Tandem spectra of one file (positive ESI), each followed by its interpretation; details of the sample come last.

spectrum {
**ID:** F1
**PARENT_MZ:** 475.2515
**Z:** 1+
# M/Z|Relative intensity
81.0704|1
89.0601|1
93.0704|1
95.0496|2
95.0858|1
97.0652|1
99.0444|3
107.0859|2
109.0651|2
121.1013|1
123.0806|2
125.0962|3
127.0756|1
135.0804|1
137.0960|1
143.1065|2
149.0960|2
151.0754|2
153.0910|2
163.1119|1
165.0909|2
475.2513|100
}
C21H40NaO10+; most likely C21H40O10 as [M+Na]+. No structure assigned. This ion alone may not settle the call. Confidence 0.89. Eluted at 3.4 min.
Annotated peaks: 81.0704 C6H9+; 89.0601 C4H9O2+; 93.0704 C7H9+; 95.0496 C6H7O+; 95.0858 C7H11+; 97.0652 C6H9O+; 99.0444 C5H7O2+; 107.0859 C8H11+; 109.0651 C7H9O+; 121.1013 C9H13+; 127.0756 C7H11O2+; 135.0804 C9H11O+; 137.0960 C9H13O+; 143.1065 C8H15O2+; 149.0960 C10H13O+; 151.0754 C9H11O2+; 153.0910 C9H13O2+; 163.1119 C11H15O+; 165.0909 C10H13O2+; 475.2513 C21H40NaO10+ (precursor)

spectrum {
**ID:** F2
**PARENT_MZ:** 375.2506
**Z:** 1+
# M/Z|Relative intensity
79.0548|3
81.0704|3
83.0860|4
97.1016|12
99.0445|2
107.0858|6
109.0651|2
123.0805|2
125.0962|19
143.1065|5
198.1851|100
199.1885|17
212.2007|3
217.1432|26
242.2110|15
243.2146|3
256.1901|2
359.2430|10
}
By mass alone: 143.1065 C8H15O2+, 107.0858 C8H11+, 97.1016 C7H13+. Eluted at 3.6 min.

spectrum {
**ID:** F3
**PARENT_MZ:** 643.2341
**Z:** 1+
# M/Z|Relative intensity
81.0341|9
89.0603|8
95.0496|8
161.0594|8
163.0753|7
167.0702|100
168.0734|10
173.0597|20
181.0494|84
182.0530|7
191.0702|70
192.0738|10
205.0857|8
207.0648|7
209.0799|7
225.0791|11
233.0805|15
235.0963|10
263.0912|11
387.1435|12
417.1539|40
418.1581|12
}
By mass alone: 95.0496 C6H7O+, 89.0603 C4H9O2+, 81.0341 C5H5O+. Eluted at 3.7 min.

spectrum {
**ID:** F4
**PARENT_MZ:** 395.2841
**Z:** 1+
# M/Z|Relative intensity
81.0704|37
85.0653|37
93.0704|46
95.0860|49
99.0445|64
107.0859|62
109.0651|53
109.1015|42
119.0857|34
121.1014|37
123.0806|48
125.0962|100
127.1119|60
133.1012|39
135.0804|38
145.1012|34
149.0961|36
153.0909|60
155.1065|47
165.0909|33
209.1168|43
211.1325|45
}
By mass alone: 155.1065 C9H15O2+, 149.0961 C10H13O+, 145.1012 C11H13+, 135.0804 C9H11O+, 133.1012 C10H13+, 127.1119 C8H15O+, 121.1014 C9H13+, 119.0857 C9H11+, 109.1015 C8H13+, 109.0651 C7H9O+, 107.0859 C8H11+, 99.0445 C5H7O2+, 95.0860 C7H11+, 93.0704 C7H9+, 85.0653 C5H9O+, 81.0704 C6H9+. Eluted at 3.7 min.

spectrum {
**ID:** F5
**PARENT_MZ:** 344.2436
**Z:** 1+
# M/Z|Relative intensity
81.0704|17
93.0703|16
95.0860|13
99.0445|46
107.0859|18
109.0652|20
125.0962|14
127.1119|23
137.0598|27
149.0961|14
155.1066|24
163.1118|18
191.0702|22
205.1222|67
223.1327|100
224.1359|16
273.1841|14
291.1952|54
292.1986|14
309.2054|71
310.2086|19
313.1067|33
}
C18H34NO5+; most likely C18H30O5 as [M+NH4]+. No structure assigned. Confidence 0.91. Eluted at 3.7 min.
Annotated peaks: 81.0704 C6H9+; 93.0703 C7H9+; 95.0860 C7H11+; 99.0445 C5H7O2+; 107.0859 C8H11+; 109.0652 C7H9O+; 127.1119 C8H15O+; 137.0598 C8H9O2+; 149.0961 C10H13O+; 155.1066 C9H15O2+; 163.1118 C11H15O+; 273.1841 C18H25O2+ (loss of H9NO3); 291.1952 C18H27O3+ (loss of 2 H2O + NH3); 309.2054 C18H29O4+ (loss of H2O + NH3)

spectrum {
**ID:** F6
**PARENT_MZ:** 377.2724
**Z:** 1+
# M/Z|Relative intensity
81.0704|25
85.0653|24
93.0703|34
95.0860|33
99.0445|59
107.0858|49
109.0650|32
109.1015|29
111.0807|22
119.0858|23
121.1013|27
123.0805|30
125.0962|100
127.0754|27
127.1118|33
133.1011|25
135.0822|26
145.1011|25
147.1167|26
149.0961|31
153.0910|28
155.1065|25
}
Tentative formulas, best first: C20H41O4S+ (96% of fragment height). Top candidate: [M+H]+ of C20H40O4S. Assuming C20H41O4S+: fragment formulas: 155.1065 C9H15O2+, 153.0910 C9H13O2+, 149.0961 C10H13O+, 147.1167 C11H15+, 145.1011 C11H13+, 133.1011 C10H13+, 127.1118 C8H15O+, 127.0754 C7H11O2+, 121.1013 C9H13+, 119.0858 C9H11+, 111.0807 C7H11O+, 109.1015 C8H13+, 109.0650 C7H9O+, 107.0858 C8H11+, 99.0445 C5H7O2+, 95.0860 C7H11+, 93.0703 C7H9+, 85.0653 C5H9O+, 81.0704 C6H9+. Eluted at 3.7 min.

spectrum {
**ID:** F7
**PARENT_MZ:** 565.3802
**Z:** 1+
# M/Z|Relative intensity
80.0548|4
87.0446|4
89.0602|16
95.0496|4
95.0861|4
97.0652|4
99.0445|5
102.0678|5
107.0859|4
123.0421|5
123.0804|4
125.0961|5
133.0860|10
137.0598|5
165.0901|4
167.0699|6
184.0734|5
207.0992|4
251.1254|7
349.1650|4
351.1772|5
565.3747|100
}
By mass alone: 133.0860 C6H13O3+, 107.0859 C8H11+, 99.0445 C5H7O2+, 97.0652 C6H9O+, 95.0861 C7H11+, 95.0496 C6H7O+, 89.0602 C4H9O2+, 87.0446 C4H7O2+. Often a marker: 133.0860 (polyethylene glycol unit), 89.0602 (polyethylene glycol unit); isomers are possible. Eluted at 4.0 min.

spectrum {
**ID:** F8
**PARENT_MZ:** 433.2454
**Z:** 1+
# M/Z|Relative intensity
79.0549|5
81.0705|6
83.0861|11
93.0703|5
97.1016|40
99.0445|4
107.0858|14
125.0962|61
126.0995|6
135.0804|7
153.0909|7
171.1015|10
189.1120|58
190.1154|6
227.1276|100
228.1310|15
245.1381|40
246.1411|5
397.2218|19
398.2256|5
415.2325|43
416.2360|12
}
Reads as magnesium adduct ion (MgC18H39N3O5S+). Confidence 0.54. Eluted at 4.1 min.

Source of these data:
Source: Homo sapiens
Instrument: Q Exactive
Study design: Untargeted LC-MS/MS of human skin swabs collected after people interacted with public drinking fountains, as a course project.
Material: skin swab
Title: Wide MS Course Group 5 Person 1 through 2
